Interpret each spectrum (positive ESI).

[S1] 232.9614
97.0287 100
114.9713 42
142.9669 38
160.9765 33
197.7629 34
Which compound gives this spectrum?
Likely inorganic or metal-containing ion. The spectrum may be mixed. Eluted at 712 s. Energy setting: 50.

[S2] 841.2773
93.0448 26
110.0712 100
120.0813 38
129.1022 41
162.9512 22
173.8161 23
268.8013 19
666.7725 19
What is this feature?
Low-mass fragments fit 129.1022 C6H13N2O+, 110.0712 C5H8N3+, 93.0448 C5H5N2+. Possible markers: 110.0712 (histidine immonium). No formula scored well. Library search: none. The spectrum may be mixed. Eluted at 721 s. Energy setting: 50.

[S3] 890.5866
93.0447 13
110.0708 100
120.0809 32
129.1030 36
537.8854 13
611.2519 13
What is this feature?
Low-mass fragments fit 120.0809 C8H10N+, 110.0708 C5H8N3+, 93.0447 C5H5N2+. Possible markers: 120.0809 (phenylalanine immonium), 110.0708 (histidine immonium). No formula scored well. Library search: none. The spectrum may be mixed. Eluted at 731 s. Energy setting: 50.

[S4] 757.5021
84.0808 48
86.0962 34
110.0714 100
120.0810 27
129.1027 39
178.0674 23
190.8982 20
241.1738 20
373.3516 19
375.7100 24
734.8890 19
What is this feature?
Low-mass fragments fit 120.0810 C8H10N+, 110.0714 C5H8N3+, 86.0962 C5H12N+, 84.0808 C5H10N+. Possible markers: 120.0810 (phenylalanine immonium), 110.0714 (histidine immonium), 86.0962 (leucine or isoleucine immonium). No formula scored well. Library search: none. The spectrum may be mixed. Eluted at 763 s. Energy setting: 50.

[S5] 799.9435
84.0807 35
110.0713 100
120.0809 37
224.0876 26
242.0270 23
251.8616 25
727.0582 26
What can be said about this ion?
Low-mass fragments fit 120.0809 C8H10N+, 110.0713 C5H8N3+, 84.0807 C5H10N+. Possible markers: 120.0809 (phenylalanine immonium), 110.0713 (histidine immonium), 84.0807 (lysine or pipecolate immonium). No formula scored well. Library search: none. Eluted at 765 s. Energy setting: 50.

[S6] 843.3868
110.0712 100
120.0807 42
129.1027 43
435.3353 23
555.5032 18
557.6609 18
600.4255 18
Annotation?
Low-mass fragments fit 120.0807 C8H10N+, 110.0712 C5H8N3+. Possible markers: 120.0807 (phenylalanine immonium), 110.0712 (histidine immonium). No formula scored well. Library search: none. The spectrum may be mixed. Eluted at 779 s. Energy setting: 50.

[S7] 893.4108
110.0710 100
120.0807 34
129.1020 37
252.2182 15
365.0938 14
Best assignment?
Low-mass fragments fit 129.1020 C6H13N2O+, 120.0807 C8H10N+, 110.0710 C5H8N3+. Possible markers: 120.0807 (phenylalanine immonium), 110.0710 (histidine immonium). No formula scored well. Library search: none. Eluted at 779 s. Energy setting: 50.

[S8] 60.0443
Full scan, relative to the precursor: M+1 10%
42.0337 2 C2H4N+ loss of H2O
43.0178 36 C2H3O+ loss of NH3
60.0443 100 precursor
Best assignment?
The ion is C2H6NO+. Eluted at 782 s. Energy setting: 50.

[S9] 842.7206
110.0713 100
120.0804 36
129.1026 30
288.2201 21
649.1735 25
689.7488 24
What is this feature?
Low-mass fragments fit 129.1026 C6H13N2O+, 120.0804 C8H10N+, 110.0713 C5H8N3+. Possible markers: 120.0804 (phenylalanine immonium), 110.0713 (histidine immonium). No formula scored well. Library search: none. Eluted at 784 s. Energy setting: 50.

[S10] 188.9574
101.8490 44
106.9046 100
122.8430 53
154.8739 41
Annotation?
Likely inorganic or metal-containing ion. Eluted at 791 s. Energy setting: 50.

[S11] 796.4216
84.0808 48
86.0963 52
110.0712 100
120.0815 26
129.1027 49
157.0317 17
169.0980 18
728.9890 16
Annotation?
Low-mass fragments fit 110.0712 C5H8N3+, 86.0963 C5H12N+, 84.0808 C5H10N+. Possible markers: 110.0712 (histidine immonium), 86.0963 (leucine or isoleucine immonium), 84.0808 (lysine or pipecolate immonium). No formula scored well. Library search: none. The spectrum may be mixed. Eluted at 802 s. Energy setting: 50.

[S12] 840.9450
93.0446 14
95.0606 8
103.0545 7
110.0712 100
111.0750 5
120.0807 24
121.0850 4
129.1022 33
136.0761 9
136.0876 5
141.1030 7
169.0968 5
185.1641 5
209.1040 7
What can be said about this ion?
Low-mass fragments fit 136.0761 C8H10NO+, 129.1022 C6H13N2O+, 120.0807 C8H10N+, 110.0712 C5H8N3+, 103.0545 C8H7+, 95.0606 C5H7N2+, 93.0446 C5H5N2+. Possible markers: 120.0807 (phenylalanine immonium), 110.0712 (histidine immonium). No formula scored well. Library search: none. The spectrum may be mixed. Eluted at 802 s. Energy setting: 50.

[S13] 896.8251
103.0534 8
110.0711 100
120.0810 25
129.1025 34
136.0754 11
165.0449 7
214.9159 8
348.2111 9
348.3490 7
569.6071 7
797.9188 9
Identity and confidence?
Low-mass fragments fit 136.0754 C8H10NO+, 129.1025 C6H13N2O+, 120.0810 C8H10N+, 110.0711 C5H8N3+. Possible markers: 120.0810 (phenylalanine immonium), 110.0711 (histidine immonium). No formula scored well. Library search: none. The spectrum may be mixed. Eluted at 806 s. Energy setting: 50.

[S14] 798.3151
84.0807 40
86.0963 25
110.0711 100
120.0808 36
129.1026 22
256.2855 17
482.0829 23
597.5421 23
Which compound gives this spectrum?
Low-mass fragments fit 129.1026 C6H13N2O+, 120.0808 C8H10N+, 110.0711 C5H8N3+, 86.0963 C5H12N+, 84.0807 C5H10N+. Possible markers: 120.0808 (phenylalanine immonium), 110.0711 (histidine immonium), 86.0963 (leucine or isoleucine immonium). No formula scored well. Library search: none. Eluted at 809 s. Energy setting: 50.

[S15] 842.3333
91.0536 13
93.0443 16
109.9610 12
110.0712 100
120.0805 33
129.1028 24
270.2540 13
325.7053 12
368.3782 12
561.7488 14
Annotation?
Low-mass fragments fit 120.0805 C8H10N+, 110.0712 C5H8N3+, 93.0443 C5H5N2+. Possible markers: 120.0805 (phenylalanine immonium), 110.0712 (histidine immonium). No formula scored well. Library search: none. The spectrum may be mixed. Eluted at 810 s. Energy setting: 50.

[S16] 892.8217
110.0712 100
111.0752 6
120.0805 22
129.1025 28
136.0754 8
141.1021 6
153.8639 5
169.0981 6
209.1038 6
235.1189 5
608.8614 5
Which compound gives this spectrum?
Low-mass fragments fit 141.1021 C7H13N2O+, 136.0754 C8H10NO+, 129.1025 C6H13N2O+, 120.0805 C8H10N+, 110.0712 C5H8N3+. Possible markers: 120.0805 (phenylalanine immonium), 110.0712 (histidine immonium). No formula scored well. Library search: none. The spectrum may be mixed. Eluted at 830 s. Energy setting: 50.

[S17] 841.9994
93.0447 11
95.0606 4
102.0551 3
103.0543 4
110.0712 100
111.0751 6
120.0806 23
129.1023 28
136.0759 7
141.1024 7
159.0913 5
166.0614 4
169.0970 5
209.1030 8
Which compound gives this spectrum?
Low-mass fragments fit 141.1024 C7H13N2O+, 136.0759 C8H10NO+, 129.1023 C6H13N2O+, 120.0806 C8H10N+, 110.0712 C5H8N3+, 93.0447 C5H5N2+. Possible markers: 120.0806 (phenylalanine immonium), 110.0712 (histidine immonium). No formula scored well. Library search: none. The spectrum may be mixed. Eluted at 841 s. Energy setting: 50.

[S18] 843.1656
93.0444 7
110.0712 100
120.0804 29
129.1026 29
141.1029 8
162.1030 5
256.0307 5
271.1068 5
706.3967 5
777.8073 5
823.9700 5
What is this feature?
Low-mass fragments fit 129.1026 C6H13N2O+, 120.0804 C8H10N+, 110.0712 C5H8N3+, 93.0444 C5H5N2+. Possible markers: 120.0804 (phenylalanine immonium), 110.0712 (histidine immonium). No formula scored well. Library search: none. The spectrum may be mixed. Eluted at 842 s. Energy setting: 50.

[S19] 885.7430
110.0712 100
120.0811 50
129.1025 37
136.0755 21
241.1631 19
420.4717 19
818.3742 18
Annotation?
Low-mass fragments fit 136.0755 C8H10NO+, 129.1025 C6H13N2O+, 120.0811 C8H10N+, 110.0712 C5H8N3+. Possible markers: 136.0755 (tyrosine immonium), 120.0811 (phenylalanine immonium), 110.0712 (histidine immonium). No formula scored well. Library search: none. Eluted at 842 s. Energy setting: 50.

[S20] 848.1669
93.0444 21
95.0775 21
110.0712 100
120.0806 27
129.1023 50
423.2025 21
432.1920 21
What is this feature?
Low-mass fragments fit 129.1023 C6H13N2O+, 120.0806 C8H10N+, 110.0712 C5H8N3+, 93.0444 C5H5N2+. Possible markers: 120.0806 (phenylalanine immonium), 110.0712 (histidine immonium). No formula scored well. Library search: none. The spectrum may be mixed. Eluted at 843 s. Energy setting: 50.

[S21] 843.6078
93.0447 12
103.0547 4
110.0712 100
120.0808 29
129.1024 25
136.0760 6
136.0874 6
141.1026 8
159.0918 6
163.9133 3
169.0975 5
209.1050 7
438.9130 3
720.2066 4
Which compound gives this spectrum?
Low-mass fragments fit 169.0975 C8H13N2O2+, 159.0918 C10H11N2+, 141.1026 C7H13N2O+, 136.0760 C8H10NO+, 129.1024 C6H13N2O+, 120.0808 C8H10N+, 110.0712 C5H8N3+, 93.0447 C5H5N2+. Possible markers: 120.0808 (phenylalanine immonium), 110.0712 (histidine immonium). No formula scored well. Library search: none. The spectrum may be mixed. Eluted at 846 s. Energy setting: 50.

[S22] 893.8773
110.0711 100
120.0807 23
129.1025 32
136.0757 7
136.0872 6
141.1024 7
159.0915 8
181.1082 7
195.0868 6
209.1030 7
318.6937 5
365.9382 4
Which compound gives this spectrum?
Low-mass fragments fit 159.0915 C10H11N2+, 141.1024 C7H13N2O+, 136.0872 C7H10N3+, 136.0757 C8H10NO+, 129.1025 C6H13N2O+, 120.0807 C8H10N+, 110.0711 C5H8N3+. Possible markers: 120.0807 (phenylalanine immonium), 110.0711 (histidine immonium). No formula scored well. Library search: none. The spectrum may be mixed. Eluted at 849 s. Energy setting: 50.

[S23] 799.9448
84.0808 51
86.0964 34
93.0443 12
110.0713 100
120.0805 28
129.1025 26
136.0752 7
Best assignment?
Low-mass fragments fit 136.0752 C8H10NO+, 129.1025 C6H13N2O+, 120.0805 C8H10N+, 110.0713 C5H8N3+, 93.0443 C5H5N2+, 86.0964 C5H12N+, 84.0808 C5H10N+. Possible markers: 120.0805 (phenylalanine immonium), 110.0713 (histidine immonium), 86.0964 (leucine or isoleucine immonium). No formula scored well. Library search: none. The spectrum may be mixed. Eluted at 850 s. Energy setting: 50.

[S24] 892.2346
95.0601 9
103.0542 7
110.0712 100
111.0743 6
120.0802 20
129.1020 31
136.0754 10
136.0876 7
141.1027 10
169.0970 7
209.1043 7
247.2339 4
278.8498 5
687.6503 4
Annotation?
Low-mass fragments fit 169.0970 C8H13N2O2+, 136.0754 C8H10NO+, 129.1020 C6H13N2O+, 110.0712 C5H8N3+, 103.0542 C8H7+, 95.0601 C5H7N2+. Possible markers: 110.0712 (histidine immonium). No formula scored well. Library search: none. The spectrum may be mixed. Eluted at 851 s. Energy setting: 50.

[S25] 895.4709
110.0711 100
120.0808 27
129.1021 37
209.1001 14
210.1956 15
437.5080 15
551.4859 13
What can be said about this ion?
Low-mass fragments fit 129.1021 C6H13N2O+, 120.0808 C8H10N+, 110.0711 C5H8N3+. Possible markers: 120.0808 (phenylalanine immonium), 110.0711 (histidine immonium). No formula scored well. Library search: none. Eluted at 851 s. Energy setting: 50.

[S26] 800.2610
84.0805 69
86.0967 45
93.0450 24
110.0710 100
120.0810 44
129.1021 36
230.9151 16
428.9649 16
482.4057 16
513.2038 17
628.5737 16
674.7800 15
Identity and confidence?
Low-mass fragments fit 129.1021 C6H13N2O+, 120.0810 C8H10N+, 110.0710 C5H8N3+, 93.0450 C5H5N2+, 86.0967 C5H12N+, 84.0805 C5H10N+. Possible markers: 120.0810 (phenylalanine immonium), 110.0710 (histidine immonium), 86.0967 (leucine or isoleucine immonium). No formula scored well. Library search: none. The spectrum may be mixed. Eluted at 852 s. Energy setting: 50.

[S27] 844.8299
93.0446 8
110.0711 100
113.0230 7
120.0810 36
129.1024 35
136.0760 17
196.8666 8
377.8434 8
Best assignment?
Low-mass fragments fit 136.0760 C8H10NO+, 129.1024 C6H13N2O+, 120.0810 C8H10N+, 113.0230 C5H5O3+, 110.0711 C5H8N3+, 93.0446 C5H5N2+. Possible markers: 136.0760 (tyrosine immonium), 120.0810 (phenylalanine immonium), 110.0711 (histidine immonium). No formula scored well. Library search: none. The spectrum may be mixed. Eluted at 853 s. Energy setting: 50.

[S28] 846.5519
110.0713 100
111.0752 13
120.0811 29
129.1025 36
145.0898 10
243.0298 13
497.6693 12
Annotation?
Low-mass fragments fit 129.1025 C6H13N2O+, 120.0811 C8H10N+, 110.0713 C5H8N3+. Possible markers: 120.0811 (phenylalanine immonium), 110.0713 (histidine immonium). No formula scored well. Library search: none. The spectrum may be mixed. Eluted at 853 s. Energy setting: 50.

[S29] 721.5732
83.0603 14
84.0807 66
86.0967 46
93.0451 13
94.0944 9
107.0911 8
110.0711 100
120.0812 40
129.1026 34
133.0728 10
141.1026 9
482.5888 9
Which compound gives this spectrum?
Low-mass fragments fit 141.1026 C7H13N2O+, 129.1026 C6H13N2O+, 110.0711 C5H8N3+, 93.0451 C5H5N2+, 86.0967 C5H12N+, 84.0807 C5H10N+, 83.0603 C4H7N2+. Possible markers: 110.0711 (histidine immonium), 86.0967 (leucine or isoleucine immonium), 84.0807 (lysine or pipecolate immonium). No formula scored well. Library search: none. Eluted at 860 s. Energy setting: 50.

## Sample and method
Organism or sample type: Homo sapiens (uninfected)
Instrument: Thermo Orbitrap Exploris 240
This injection: health: uninfected; time: 8 h; treatment: vehicle (DMSO); material: red blood cells; chromatography: HILIC; Atlantis Premier BEH Z-HILIC (100 x 2.1mm, 1.7um)
Dataset: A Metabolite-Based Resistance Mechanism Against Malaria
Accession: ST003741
